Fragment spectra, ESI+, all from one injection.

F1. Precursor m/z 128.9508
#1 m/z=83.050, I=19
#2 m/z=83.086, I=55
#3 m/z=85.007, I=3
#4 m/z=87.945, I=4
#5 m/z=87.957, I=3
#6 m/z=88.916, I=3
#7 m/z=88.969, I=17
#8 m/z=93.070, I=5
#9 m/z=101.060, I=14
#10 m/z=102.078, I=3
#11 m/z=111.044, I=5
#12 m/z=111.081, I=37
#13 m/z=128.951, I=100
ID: No annotation. Elutes at 3.2 min.

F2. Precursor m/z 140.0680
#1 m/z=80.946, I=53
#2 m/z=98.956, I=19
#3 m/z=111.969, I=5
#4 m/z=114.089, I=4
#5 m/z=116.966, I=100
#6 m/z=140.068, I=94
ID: Likely inorganic or metal-containing ion. (p = 0.80). Elutes at 3.2 min.

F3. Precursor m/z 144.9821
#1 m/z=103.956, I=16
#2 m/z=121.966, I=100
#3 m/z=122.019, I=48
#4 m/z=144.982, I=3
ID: Likely inorganic or metal-containing ion. (p = 0.80). Elutes at 3.2 min.

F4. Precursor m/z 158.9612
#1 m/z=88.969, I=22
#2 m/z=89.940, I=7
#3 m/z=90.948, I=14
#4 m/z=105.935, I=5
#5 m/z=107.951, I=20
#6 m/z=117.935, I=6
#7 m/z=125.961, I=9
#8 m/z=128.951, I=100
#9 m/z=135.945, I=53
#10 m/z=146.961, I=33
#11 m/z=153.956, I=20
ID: Likely inorganic or metal-containing ion. (p = 0.80). Elutes at 3.2 min.

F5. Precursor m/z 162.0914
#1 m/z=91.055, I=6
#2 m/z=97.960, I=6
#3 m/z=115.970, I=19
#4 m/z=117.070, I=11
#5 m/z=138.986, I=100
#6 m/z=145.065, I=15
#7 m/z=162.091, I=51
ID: Composition C10H12NO+; not identified further. This ion alone may not settle the call. Much of the strong signal is not assigned to this ion. Elutes at 3.2 min.

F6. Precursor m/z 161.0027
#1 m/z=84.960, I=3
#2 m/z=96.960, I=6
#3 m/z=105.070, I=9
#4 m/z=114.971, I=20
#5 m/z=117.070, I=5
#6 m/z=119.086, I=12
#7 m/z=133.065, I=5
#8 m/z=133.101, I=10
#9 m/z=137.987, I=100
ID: Likely inorganic or metal-containing ion. (p = 0.80). Elutes at 3.2 min.

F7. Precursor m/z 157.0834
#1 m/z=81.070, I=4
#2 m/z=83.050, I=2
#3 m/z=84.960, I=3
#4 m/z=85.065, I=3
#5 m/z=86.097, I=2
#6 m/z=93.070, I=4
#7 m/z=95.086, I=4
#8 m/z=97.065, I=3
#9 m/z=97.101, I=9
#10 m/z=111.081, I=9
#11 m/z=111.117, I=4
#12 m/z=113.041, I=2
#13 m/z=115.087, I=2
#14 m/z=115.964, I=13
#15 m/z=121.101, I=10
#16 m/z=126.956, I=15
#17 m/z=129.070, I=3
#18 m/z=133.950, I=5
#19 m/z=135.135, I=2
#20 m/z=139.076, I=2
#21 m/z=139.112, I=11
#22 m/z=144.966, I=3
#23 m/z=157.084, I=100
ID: Fragments with one fitting formula: 115.087 C5H11N2O+, 85.065 C5H9O+, 83.050 C5H7O+. Elutes at 3.2 min.

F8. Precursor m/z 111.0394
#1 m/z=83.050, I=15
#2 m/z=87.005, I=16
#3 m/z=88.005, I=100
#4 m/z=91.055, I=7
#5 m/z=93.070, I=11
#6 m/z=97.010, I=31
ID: Unassigned. Elutes at 3.2 min.

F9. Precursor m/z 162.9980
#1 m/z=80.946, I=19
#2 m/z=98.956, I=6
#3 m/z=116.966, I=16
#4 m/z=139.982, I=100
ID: Likely inorganic or metal-containing ion. (p = 0.80). Elutes at 3.2 min.

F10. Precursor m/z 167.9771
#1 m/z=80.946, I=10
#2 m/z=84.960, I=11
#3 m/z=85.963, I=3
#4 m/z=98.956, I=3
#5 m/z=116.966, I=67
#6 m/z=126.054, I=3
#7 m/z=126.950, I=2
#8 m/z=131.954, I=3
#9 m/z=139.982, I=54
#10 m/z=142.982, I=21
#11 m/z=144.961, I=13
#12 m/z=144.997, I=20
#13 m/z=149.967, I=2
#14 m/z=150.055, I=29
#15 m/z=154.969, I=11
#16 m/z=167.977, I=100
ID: Likely inorganic or metal-containing ion. (p = 0.80). Elutes at 3.1 min.

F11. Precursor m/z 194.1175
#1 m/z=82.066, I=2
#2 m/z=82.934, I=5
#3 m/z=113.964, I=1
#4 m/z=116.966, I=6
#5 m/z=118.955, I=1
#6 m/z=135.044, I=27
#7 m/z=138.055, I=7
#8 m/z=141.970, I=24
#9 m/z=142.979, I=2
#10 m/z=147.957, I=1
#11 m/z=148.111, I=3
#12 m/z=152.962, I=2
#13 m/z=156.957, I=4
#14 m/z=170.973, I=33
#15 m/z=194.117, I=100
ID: Composition C11H16NO2+; not identified further. A better scan would help confirm this. Elutes at 3.2 min.

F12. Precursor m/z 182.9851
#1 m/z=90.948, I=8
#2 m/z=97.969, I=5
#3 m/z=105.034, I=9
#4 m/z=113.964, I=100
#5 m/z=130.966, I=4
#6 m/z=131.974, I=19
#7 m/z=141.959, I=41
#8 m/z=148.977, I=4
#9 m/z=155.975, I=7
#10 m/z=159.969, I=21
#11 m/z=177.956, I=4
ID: Likely inorganic or metal-containing ion. (p = 0.80). Elutes at 3.2 min.

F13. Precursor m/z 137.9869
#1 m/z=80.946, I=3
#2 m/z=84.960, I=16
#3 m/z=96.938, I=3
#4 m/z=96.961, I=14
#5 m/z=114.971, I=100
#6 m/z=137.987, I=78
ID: Likely inorganic or metal-containing ion. (p = 0.80). Elutes at 3.2 min.

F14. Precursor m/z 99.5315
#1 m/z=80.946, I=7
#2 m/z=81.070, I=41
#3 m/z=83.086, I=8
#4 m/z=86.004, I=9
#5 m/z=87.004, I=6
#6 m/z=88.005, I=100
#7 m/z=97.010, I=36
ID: No annotation. Elutes at 3.2 min.

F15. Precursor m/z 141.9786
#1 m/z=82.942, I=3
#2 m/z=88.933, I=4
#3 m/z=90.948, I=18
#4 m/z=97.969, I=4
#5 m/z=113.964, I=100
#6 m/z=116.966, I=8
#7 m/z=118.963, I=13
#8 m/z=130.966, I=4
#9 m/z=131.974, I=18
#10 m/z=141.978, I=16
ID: Likely inorganic or metal-containing ion. (p = 0.80). Elutes at 3.2 min.

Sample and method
Species: Streptomyces albus
Acquired on: Q Exactive
Preparation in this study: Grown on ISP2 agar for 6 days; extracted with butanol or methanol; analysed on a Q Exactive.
Medium: ISP2 agar
Time: 6 days
Strain: ATCC 21838
Project: Streptomyces albus ATCC 21838
MassIVE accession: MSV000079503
